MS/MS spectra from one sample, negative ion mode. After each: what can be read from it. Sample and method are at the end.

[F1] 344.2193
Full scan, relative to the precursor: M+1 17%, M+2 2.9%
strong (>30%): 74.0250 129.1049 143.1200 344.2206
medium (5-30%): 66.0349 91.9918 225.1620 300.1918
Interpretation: Low-mass fragments fit 74.0250 C2H4NO2-, 66.0349 C4H4N-. Elutes at 500 s. Energy setting: 53.

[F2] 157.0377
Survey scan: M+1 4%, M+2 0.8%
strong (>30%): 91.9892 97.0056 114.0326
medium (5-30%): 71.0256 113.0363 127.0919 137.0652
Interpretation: Ion formula probably C4H5N4O3-. Much of the strong signal is not assigned to this ion. Elutes at 503 s. Energy setting: 53.

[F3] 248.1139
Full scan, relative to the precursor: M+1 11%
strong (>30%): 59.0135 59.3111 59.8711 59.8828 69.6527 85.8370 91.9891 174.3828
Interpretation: Ion formula probably C10H18NO6-. A better scan would help confirm this. Much of the strong signal is not assigned to this ion. Elutes at 504 s. Energy setting: 53.

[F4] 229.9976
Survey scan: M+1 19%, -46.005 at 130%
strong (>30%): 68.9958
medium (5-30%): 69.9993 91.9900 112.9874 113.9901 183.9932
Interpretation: Ion formula probably C4H3F6O4-. What was isolated is the M+1 isotope of that ion. Confidence 0.89. Elutes at 507 s. Energy setting: 53.

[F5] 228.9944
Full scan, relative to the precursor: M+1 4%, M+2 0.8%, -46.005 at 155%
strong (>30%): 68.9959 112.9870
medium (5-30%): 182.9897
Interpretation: Ion formula probably C4H3F6O4-. Confidence 0.84. Elutes at 510 s. Energy setting: 53.
Peaks:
182.9897 = C3HF6O2-
68.9959 = CF3-

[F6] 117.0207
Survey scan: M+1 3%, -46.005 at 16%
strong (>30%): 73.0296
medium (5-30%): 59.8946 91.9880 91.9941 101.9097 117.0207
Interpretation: The ion is C5HN4-. This ion alone may not settle the call. Elutes at 510 s. Energy setting: 53.

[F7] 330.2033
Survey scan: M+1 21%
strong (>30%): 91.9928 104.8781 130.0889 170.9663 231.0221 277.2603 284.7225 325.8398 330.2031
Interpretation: The ion is C15H28N3O5-. A better scan would help confirm this. Much of the strong signal is not assigned to this ion. Elutes at 510 s. Energy setting: 53.

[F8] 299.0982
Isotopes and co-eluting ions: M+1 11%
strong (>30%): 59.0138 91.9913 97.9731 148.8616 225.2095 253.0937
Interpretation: Ion formula probably C10H19O10-. Confidence 0.86. Elutes at 513 s. Energy setting: 53.
Peaks:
253.0937 = C9H17O8-
59.0138 = C2H3O2-

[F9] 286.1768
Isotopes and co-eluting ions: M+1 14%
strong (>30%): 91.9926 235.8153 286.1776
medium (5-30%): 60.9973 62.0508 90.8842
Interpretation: The ion is C13H24N3O4-. A better scan would help confirm this. Much of the strong signal is not assigned to this ion. Elutes at 513 s. Energy setting: 53.

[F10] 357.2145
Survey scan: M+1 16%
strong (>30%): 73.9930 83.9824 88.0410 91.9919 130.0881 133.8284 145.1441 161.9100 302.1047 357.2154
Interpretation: Ion formula probably C16H29N4O5-. A better scan would help confirm this. Much of the strong signal is not assigned to this ion. Elutes at 513 s. Energy setting: 53.

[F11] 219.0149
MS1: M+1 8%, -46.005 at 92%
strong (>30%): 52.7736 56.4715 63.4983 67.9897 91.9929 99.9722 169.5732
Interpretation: Ion formula probably C7H7O8-. This ion alone may not settle the call. Much of the strong signal is not assigned to this ion. Elutes at 513 s. Energy setting: 53.

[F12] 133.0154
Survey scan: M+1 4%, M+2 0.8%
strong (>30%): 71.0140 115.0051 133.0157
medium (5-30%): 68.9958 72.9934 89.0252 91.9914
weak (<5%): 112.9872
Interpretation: Ion formula probably C5HN4O-. A better scan would help confirm this. Elutes at 516 s. Energy setting: 53.

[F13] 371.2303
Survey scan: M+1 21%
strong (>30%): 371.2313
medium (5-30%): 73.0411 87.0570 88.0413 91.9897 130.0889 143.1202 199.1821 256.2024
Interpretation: C17H31N4O5-; most likely C17H32N4O5 as [M-H]-. No structure assigned. Class: Polypeptides. Confidence 0.79. Elutes at 516 s. Energy setting: 53.
Peaks:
371.2313 = C17H31N4O5- (precursor)
256.2024 = C13H26N3O2-
199.1821 = C11H23N2O-
88.0413 = C3H6NO2-
87.0570 = C3H7N2O-
73.0411 = C2H5N2O-

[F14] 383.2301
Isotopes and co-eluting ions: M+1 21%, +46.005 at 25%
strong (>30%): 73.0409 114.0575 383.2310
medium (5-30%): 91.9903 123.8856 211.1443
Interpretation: Ion formula probably C18H31N4O5-. This ion alone may not settle the call. Elutes at 516 s. Energy setting: 53.

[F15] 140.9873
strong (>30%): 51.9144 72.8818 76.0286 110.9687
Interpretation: Likely inorganic or metal-containing ion. Confidence 0.65. Elutes at 517 s. Energy setting: 53.

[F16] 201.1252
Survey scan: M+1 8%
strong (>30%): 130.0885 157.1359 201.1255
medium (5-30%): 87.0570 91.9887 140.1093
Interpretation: Ion formula probably C9H17N2O3-. A better scan would help confirm this. Elutes at 519 s. Energy setting: 53.

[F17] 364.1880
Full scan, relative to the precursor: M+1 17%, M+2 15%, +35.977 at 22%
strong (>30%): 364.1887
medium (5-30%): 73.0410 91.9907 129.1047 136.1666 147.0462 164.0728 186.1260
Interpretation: C18H26N3O5-; most likely C18H27N3O5 as [M-H]-. No structure assigned. Class: Polypeptides. Confidence 0.97. Elutes at 519 s. Energy setting: 53.
Ranked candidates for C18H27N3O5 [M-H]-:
Ser-Leu-Phe, CC(C)CC(NC(=O)C(N)CO)C(=O)NC(Cc1ccccc1)C(=O)O (0.17)
Ser-Ile-Phe, CCC(C)C(NC(=O)C(N)CO)C(=O)NC(Cc1ccccc1)C(=O)O (0.08)
something else (0.75)
Peaks:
364.1887 = C18H26N3O5- (precursor)
164.0728 = C9H10NO2-
147.0462 = C9H7O2-
73.0410 = C2H5N2O-

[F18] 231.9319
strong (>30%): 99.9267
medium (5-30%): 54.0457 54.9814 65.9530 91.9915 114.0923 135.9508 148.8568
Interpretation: Likely inorganic or metal-containing ion. Confidence 0.65. Elutes at 519 s. Energy setting: 53.

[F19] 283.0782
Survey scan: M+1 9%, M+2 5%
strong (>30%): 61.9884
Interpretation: Ion formula probably C8H15N2O9-. A better scan would help confirm this. Confidence 0.77. Elutes at 519 s. Energy setting: 53.

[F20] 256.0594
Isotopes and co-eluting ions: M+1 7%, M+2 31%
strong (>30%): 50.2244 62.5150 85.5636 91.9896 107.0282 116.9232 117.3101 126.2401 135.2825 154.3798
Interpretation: Likely inorganic or metal-containing ion. A better scan would help confirm this. Confidence 0.78. Elutes at 522 s. Energy setting: 53.

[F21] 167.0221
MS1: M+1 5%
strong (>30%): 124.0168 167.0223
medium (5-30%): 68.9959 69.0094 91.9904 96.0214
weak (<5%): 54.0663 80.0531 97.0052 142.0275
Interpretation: Losses from the precursor: HNCO to 124.0168, C2H5NO2 to 91.9904. Low-mass fragments fit 69.0094 C2HN2O-. Elutes at 522 s. Energy setting: 53.

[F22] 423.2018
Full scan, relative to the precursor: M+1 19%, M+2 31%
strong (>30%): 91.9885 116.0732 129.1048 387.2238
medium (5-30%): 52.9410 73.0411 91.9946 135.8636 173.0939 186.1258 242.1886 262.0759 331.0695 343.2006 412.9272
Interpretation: C17H32ClN4O6-; most likely C17H32N4O6 as [M+Cl]-. No structure assigned. Elutes at 522 s. Energy setting: 53.

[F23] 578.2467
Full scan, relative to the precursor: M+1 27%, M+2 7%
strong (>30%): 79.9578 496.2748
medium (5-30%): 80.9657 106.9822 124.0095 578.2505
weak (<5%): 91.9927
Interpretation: Likely Taurochenodeoxycholic acid 3-sulfate, CC(CCC(=O)NCCS(=O)(=O)O)C1CCC2C3C(O)CC4CC(OS(=O)(=O)O)CCC4(C)C3CCC12C or a close isomer (C26H45NO9S2, [M-H]-). Class: Steroids and steroid derivatives. Confidence 0.79. Elutes at 523 s. Energy setting: 53.
Ranked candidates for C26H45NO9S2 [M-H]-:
CC(CCC(=O)NCCS(=O)(=O)O)C1CCC2C3C(O)CC4CC(S(=O)(=O)O)CCC4(C)C3CC(O)C12C (0.19)
Taurochenodeoxycholic acid 3-sulfate, CC(CCC(=O)NCCS(=O)(=O)O)C1CCC2C3C(O)CC4CC(OS(=O)(=O)O)CCC4(C)C3CCC12C (0.05)
Taurochenodeoxycholic acid 7-sulfate, CC(CCC(=O)NCCS(=O)(=O)O)C1CCC2C3C(OS(=O)(=O)O)CC4CC(O)CCC4(C)C3CCC12C (0.04)
something else (0.72)
Peaks:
578.2505 = C26H44NO9S2- (precursor)
496.2748 = C26H42NO6S-
80.9657 = HO3S-

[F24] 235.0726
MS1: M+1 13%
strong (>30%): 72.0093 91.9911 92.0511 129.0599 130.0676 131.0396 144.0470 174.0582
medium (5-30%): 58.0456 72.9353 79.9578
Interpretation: Ion formula probably C11H11N2O4-. Elutes at 523 s. Energy setting: 53.

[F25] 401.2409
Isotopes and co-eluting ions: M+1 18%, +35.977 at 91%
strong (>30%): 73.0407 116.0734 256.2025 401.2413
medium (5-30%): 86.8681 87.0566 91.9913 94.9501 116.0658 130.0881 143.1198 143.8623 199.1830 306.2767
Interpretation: C18H33N4O6-; most likely C18H34N4O6 as [M-H]-. No structure assigned. Confidence 0.77. Elutes at 523 s. Energy setting: 53.
Ranked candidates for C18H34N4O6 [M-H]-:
CCC(C)C(NC(=O)C(C)NC(=O)C(N)C(C)O)C(=O)NC(C(=O)O)C(C)C (in silico) (0.09)
CC(C)CC(NC(=O)C(C)NC(=O)C(N)C(C)O)C(=O)NC(C(=O)O)C(C)C (in silico) (0.05)
something else (0.86)
Peaks:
401.2413 = C18H33N4O6- (precursor)
256.2025 = C13H26N3O2-
143.1198 = C7H15N2O-
130.0881 = C6H12NO2-
87.0566 = C3H7N2O-
73.0407 = C2H5N2O-

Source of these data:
Species: Mus musculus
Instrument: Thermo Q Exactive Orbitrap
Preparation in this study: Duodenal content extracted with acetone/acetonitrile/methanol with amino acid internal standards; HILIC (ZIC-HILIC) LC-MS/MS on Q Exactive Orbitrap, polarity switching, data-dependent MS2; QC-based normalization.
Time: 4 h after injection
Treatment: intracerebroventricular leptin
Dose: 3 µg per mouse
Material: duodenum intestinal content
Run details: sample source: Intestinal content
Data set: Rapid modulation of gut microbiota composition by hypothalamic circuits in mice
